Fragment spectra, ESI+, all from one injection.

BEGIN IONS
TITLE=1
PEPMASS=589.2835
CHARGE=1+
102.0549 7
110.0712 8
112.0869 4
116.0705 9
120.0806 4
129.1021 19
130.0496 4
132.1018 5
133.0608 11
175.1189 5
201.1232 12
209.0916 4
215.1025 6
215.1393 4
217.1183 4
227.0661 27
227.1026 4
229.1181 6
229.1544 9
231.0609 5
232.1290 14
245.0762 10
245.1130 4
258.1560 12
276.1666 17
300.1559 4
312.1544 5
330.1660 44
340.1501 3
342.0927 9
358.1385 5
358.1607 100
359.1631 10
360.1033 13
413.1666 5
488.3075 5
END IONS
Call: Ion formula probably C24H41N6O11+. Observed at 2.3 min.
Peak assignments: 413.1666: C17H25N4O8+ | 360.1033: C13H18N3O9+ | 358.1607: C15H24N3O7+ | 342.0927: C13H16N3O8+ | 330.1660: C14H24N3O6+ | 312.1544: C14H22N3O5+ | 276.1666: C10H22N5O4+ | 258.1560: C10H20N5O3+ | 245.1130: C10H17N2O5+ | 245.0762: C9H13N2O6+ | 232.1290: C9H18N3O4+ | 231.0609: C8H11N2O6+ | 229.1544: C11H21N2O3+ | 229.1181: C10H17N2O4+ | 227.1026: C10H15N2O4+ | 227.0661: C9H11N2O5+ | 217.1183: C9H17N2O4+ | 215.1025: C9H15N2O4+ | 209.0916: C10H13N2O3+ | 201.1232: C9H17N2O3+ | 175.1189: C6H15N4O2+ | 133.0608: C4H9N2O3+ | 132.1018: C6H14NO2+ | 129.1021: C6H13N2O+ | 116.0705: C5H10NO2+ | 112.0869: C5H10N3+ | 110.0712: C5H8N3+ | 102.0549: C4H8NO2+

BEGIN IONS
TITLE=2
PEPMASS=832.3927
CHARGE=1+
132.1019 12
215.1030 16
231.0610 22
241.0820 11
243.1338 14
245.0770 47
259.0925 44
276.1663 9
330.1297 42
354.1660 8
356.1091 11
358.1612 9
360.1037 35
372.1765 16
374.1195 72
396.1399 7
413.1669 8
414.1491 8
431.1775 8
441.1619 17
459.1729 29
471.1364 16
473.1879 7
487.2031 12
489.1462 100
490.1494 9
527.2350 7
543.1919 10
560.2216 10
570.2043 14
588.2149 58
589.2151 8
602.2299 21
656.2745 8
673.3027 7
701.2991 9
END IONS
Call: Ion formula probably C35H58N7O16+. Observed at 2.9 min.
Peak assignments: 673.3027: C28H45N6O13+ | 602.2299: C24H36N5O13+ | 589.2151: C26H37O15+ | 588.2149: C23H34N5O13+ | 276.1663: C10H22N5O4+ | 243.1338: C11H19N2O4+ | 231.0610: C8H11N2O6+ | 132.1019: C6H14NO2+

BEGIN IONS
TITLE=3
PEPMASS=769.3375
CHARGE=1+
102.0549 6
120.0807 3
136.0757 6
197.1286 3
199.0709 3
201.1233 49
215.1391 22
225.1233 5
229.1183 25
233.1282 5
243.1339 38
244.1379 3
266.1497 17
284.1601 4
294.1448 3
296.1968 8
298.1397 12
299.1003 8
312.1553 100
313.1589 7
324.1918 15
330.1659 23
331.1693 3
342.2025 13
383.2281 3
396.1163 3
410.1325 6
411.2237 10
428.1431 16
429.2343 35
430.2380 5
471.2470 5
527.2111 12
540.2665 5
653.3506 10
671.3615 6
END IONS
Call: Low-mass fragments fit 136.0757 C8H10NO+, 102.0549 C4H8NO2+. No formula scored well. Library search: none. Observed at 2.9 min.

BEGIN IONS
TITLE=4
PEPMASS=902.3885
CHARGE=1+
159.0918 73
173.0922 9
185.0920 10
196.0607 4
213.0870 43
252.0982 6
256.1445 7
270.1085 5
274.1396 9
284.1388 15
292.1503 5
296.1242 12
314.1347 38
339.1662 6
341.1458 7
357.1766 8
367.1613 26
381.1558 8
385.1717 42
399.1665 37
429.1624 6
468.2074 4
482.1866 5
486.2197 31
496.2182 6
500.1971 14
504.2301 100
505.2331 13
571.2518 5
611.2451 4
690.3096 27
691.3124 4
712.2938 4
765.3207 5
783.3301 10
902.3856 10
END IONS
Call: Low-mass fragments fit 173.0922 C7H13N2O3+, 159.0918 C10H11N2+. No formula scored well. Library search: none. Observed at 2.7 min.

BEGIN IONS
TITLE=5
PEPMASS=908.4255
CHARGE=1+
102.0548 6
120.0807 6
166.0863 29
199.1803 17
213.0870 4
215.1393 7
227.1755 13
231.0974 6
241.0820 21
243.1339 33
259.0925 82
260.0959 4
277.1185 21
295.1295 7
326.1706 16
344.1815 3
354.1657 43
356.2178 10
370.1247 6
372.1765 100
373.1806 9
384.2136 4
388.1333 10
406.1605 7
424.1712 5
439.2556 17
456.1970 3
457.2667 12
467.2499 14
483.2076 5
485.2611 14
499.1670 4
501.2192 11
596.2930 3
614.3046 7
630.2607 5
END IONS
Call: Low-mass fragments fit 120.0807 C8H10N+, 102.0548 C4H8NO2+. No formula scored well. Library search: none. Observed at 3.6 min.

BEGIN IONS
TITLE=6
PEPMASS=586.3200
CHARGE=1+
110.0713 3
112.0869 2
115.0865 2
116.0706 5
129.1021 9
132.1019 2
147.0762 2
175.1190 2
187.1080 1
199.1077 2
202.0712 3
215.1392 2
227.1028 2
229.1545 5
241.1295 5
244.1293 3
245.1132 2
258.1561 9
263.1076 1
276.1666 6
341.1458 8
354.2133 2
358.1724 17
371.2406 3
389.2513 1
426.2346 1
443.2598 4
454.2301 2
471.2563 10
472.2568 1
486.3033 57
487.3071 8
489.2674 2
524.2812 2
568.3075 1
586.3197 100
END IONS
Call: Low-mass fragments fit 116.0706 C5H10NO2+, 110.0713 C5H8N3+. No formula scored well. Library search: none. Observed at 2.3 min.

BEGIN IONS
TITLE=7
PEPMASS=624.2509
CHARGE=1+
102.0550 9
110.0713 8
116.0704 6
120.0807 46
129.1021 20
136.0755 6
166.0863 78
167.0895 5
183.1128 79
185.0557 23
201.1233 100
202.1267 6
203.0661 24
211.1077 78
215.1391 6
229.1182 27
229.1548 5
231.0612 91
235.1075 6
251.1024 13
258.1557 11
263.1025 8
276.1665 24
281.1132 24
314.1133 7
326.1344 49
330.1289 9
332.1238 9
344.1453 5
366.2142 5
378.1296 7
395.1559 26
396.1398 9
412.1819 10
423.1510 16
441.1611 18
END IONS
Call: Ion formula probably C27H38N5O12+. Observed at 2.3 min.
Peak assignments: 441.1611: C18H25N4O9+ | 396.1398: C17H22N3O8+ | 378.1296: C17H20N3O7+ | 344.1453: C14H22N3O7+ | 332.1238: C16H18N3O5+ | 326.1344: C14H20N3O6+ | 314.1133: C16H16N3O4+ | 281.1132: C13H17N2O5+ | 276.1665: C10H22N5O4+ | 263.1025: C13H15N2O4+ | 258.1557: C10H20N5O3+ | 251.1024: C12H15N2O4+ | 235.1075: C12H15N2O3+ | 231.0612: C8H11N2O6+ | 229.1548: C11H21N2O3+ | 229.1182: C10H17N2O4+ | 215.1391: C10H19N2O3+ | 211.1077: C10H15N2O3+ | 203.0661: C7H11N2O5+ | 201.1233: C9H17N2O3+ | 185.0557: C7H9N2O4+ | 183.1128: C9H15N2O2+ | 166.0863: C9H12NO2+ | 136.0755: C8H10NO+ | 129.1021: C6H13N2O+ | 120.0807: C8H10N+ | 116.0704: C5H10NO2+ | 110.0713: C5H8N3+ | 102.0550: C4H8NO2+

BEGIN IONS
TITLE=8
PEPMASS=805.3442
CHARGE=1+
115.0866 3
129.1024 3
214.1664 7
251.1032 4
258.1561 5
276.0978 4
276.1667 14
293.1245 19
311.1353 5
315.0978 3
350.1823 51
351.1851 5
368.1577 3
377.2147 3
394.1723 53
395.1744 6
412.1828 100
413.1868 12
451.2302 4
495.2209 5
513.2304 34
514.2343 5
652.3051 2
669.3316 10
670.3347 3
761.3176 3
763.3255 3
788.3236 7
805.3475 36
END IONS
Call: [M+H]+ of C34H48N10O13; a weak lead is Dibenarthin, CC(O)C(NC(=O)C(CCCNC(=N)N)NC(=O)c1cccc(O)c1O)C(=O)OC(C)C(NC(=O)C(CCCNC(=N)N)NC(=O)c1cccc(O)c1O)C(=O)O or something close to it. Observed at 2.4 min.
Possible structures for C34H48N10O13 [M+H]+ (probability): Dibenarthin, CC(O)C(NC(=O)C(CCCNC(=N)N)NC(=O)c1cccc(O)c1O)C(=O)OC(C)C(NC(=O)C(CCCNC(=N)N)NC(=O)c1cccc(O)c1O)C(=O)O: 0.37 | other: 0.63
Peak assignments: 805.3475: precursor | 788.3236: C34H46N9O13+ loss of NH3 | 258.1561: C10H20N5O3+ | 214.1664: C9H20N5O+

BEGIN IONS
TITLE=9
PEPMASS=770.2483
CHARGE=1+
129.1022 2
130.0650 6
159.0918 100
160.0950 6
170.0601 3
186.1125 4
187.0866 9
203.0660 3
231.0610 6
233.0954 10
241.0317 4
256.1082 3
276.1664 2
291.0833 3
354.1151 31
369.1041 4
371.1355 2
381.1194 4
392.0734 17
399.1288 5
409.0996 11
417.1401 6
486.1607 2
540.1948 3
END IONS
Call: Low-mass fragments fit 159.0918 C10H11N2+, 130.0650 C9H8N+. No formula scored well. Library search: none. Observed at 3.2 min.

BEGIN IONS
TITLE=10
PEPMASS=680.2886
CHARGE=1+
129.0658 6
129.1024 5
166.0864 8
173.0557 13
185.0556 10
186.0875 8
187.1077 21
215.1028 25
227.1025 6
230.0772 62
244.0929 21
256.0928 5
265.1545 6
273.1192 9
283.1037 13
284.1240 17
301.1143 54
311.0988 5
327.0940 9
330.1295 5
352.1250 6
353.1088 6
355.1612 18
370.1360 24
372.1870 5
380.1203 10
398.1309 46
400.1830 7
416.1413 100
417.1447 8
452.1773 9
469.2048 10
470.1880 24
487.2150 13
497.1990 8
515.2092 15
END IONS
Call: Low-mass fragments fit 173.0557 C6H9N2O4+, 129.0658 C5H9N2O2+. No formula scored well. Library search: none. Observed at 2.6 min.

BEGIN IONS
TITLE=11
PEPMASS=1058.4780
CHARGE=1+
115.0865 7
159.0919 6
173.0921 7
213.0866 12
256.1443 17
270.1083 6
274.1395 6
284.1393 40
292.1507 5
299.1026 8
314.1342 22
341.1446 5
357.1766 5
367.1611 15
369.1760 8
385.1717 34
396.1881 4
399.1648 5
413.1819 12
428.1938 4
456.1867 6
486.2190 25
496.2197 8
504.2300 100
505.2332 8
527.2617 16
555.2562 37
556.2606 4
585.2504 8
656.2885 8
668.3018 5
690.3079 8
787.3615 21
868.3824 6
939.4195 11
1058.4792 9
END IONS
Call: Low-mass fragments fit 173.0921 C7H13N2O3+, 159.0919 C10H11N2+, 115.0865 C5H11N2O+. No formula scored well. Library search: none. Observed at 2.9 min.

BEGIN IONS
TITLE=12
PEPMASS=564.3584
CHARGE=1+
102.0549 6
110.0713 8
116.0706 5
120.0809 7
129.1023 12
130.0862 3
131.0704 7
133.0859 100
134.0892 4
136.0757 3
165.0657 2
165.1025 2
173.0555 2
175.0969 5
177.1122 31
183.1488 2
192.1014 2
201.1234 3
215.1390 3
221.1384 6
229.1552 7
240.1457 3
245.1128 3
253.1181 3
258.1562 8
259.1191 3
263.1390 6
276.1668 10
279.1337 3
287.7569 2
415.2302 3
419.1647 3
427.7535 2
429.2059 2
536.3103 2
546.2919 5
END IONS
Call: [M+NH4]+ of C24H50O13, probably dodecaethylene glycol, OCCOCCOCCOCCOCCOCCOCCOCCOCCOCCOCCOCCO. Observed at 2.9 min.
Possible structures for C24H50O13 [M+NH4]+ (probability): dodecaethylene glycol, OCCOCCOCCOCCOCCOCCOCCOCCOCCOCCOCCOCCO: 0.80 | OCCOCCOCCOCCOCCOCCCCOCCOCCOCCOCCOCCOO: 0.04 | other: 0.16
Peak assignments: 221.1384: C10H21O5+ (*CCOCCOCCOCCOCCO) | 177.1122: C8H17O4+ (*CCOCCOCCOCCO) | 175.0969: C8H15O4+ | 133.0859: C6H13O3+ (*CCOCCOCCO) | 131.0704: C6H11O3+

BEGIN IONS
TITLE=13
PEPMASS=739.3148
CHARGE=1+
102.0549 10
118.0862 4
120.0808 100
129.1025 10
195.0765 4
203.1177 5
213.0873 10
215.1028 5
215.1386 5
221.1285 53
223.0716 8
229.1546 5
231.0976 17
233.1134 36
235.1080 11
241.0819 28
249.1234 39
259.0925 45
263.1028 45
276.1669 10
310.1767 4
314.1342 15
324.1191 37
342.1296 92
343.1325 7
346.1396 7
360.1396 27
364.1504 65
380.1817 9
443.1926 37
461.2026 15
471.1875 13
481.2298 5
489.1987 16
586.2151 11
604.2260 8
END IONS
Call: Ion formula probably C32H47N6O14+. Observed at 2.8 min.
Possible structures for C32H46N6O14 [M+H]+ (probability): CC(C)C(NC(=O)C(CCC(=O)O)NC(=O)C(N)CO)C(=O)NC(CCC(=O)O)C(=O)NC(CCC(=O)O)C(=O)NC(Cc1ccccc1)C(=O)O: 0.09 | CC(C)C(NC(=O)C(CC(=O)O)NC(=O)C(Cc1ccccc1)NC(=O)C(CCC(=O)O)NC(=O)C(N)CCC(=O)O)C(=O)NC(C(=O)O)C(C)O (in silico): 0.03 | other: 0.88
Peak assignments: 604.2260: C27H34N5O11+ | 586.2151: C26H36NO14+ | 380.1817: C18H26N3O6+ | 364.1504: C17H22N3O6+ | 346.1396: C17H20N3O5+ | 324.1191: C14H18N3O6+ | 314.1342: C13H20N3O6+ | 310.1767: C15H24N3O4+ | 276.1669: C10H22N5O4+ | 249.1234: C13H17N2O3+ | 241.0819: C10H13N2O5+ | 235.1080: C12H15N2O3+ | 231.0976: C9H15N2O5+ | 229.1546: C11H21N2O3+ | 221.1285: C12H17N2O2+ | 215.1386: C10H19N2O3+ | 203.1177: C12H15N2O+ | 195.0765: C9H11N2O3+ | 129.1025: C6H13N2O+ | 120.0808: C8H10N+ | 118.0862: C5H12NO2+ | 102.0549: C4H8NO2+

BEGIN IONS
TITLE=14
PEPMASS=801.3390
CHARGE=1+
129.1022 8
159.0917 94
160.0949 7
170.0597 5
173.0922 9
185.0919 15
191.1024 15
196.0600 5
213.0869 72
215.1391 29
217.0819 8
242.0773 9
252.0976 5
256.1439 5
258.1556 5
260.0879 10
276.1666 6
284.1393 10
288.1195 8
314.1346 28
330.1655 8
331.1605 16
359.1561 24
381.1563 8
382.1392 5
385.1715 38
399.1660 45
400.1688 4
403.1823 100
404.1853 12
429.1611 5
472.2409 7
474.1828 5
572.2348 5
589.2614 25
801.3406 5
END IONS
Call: Low-mass fragments fit 173.0922 C7H13N2O3+, 159.0917 C10H11N2+. No formula scored well. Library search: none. Observed at 2.7 min.

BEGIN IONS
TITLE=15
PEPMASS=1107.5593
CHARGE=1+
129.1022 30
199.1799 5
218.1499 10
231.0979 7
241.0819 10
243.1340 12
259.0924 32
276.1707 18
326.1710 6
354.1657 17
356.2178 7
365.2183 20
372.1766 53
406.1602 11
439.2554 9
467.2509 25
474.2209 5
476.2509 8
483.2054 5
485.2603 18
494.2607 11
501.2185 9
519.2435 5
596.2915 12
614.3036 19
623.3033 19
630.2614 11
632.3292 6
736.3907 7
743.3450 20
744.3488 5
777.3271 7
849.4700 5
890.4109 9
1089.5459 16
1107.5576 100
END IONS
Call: Precursor loses H2O to 1089.5459. No formula scored well. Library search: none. Observed at 3.3 min.

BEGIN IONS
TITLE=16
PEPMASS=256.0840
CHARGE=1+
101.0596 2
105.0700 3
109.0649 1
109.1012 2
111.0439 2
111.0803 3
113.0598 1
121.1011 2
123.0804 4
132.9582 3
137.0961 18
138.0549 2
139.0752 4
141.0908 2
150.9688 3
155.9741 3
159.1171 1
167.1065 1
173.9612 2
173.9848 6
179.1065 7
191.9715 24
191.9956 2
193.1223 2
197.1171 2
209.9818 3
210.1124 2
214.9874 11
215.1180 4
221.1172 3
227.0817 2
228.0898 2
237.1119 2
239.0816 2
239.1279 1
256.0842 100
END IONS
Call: Low-mass fragments fit 121.1011 C9H13+, 113.0598 C6H9O2+, 109.1012 C8H13+, 109.0649 C7H9O+, 105.0700 C8H9+. No formula scored well. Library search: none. Observed at 3.4 min.

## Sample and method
Sample origin: Streptomyces sp.
Instrument: Q Exactive
Sample metadata: extract: methanol; material: culture extract; method: C18 reversed phase, positive mode DDA, Q Exactive; medium: ISP-2 agar; time: 14 days
Dataset: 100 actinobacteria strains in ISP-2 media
